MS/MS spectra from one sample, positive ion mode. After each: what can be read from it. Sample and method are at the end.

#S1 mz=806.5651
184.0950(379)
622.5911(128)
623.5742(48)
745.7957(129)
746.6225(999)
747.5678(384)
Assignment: Ion formula probably C46H81NO8P+. A better scan would help confirm this. Some main peaks are unassigned, so the spectrum may be mixed. tR 1067 s.

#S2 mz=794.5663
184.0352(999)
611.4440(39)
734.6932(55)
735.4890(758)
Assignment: Ion formula probably C45H81NO8P+. A better scan would help confirm this. Confidence 0.88. tR 1083 s.
Fragment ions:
- 184.0352 = C8H8O5+•

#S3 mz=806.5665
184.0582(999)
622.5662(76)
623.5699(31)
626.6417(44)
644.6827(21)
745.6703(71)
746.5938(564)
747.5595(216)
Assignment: Ion formula probably C46H81NO8P+. tR 1087 s.

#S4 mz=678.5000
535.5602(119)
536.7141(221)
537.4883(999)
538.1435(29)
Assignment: Ion formula probably C44H69ClNO2+. A better scan would help confirm this. Confidence 0.70. tR 1088 s.
Fragment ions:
- 537.4883 = C37H63NO+•

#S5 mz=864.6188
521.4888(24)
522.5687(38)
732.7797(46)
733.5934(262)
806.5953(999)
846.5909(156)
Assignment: A weak lead: Hex2Cer 34:1;O2, C46H87NO13, [M+H]+. The selected precursor is its M+2 isotope peak. Confidence 0.53. tR 1106 s.

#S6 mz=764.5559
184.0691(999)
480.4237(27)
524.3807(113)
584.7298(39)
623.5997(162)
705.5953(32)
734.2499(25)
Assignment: Ion formula probably C44H79NO7P+. tR 1108 s.

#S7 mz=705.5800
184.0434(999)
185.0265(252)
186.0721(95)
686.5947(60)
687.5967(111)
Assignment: Ion formula probably C40H82O7P+. A better scan would help confirm this. tR 1111 s.

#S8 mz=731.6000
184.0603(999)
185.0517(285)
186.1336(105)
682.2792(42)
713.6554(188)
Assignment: Ion formula C41H84N2O6P+; adduct and structure open. A better scan would help confirm this. tR 1120 s.

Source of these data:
MS platform: LTQ Velos ETD
This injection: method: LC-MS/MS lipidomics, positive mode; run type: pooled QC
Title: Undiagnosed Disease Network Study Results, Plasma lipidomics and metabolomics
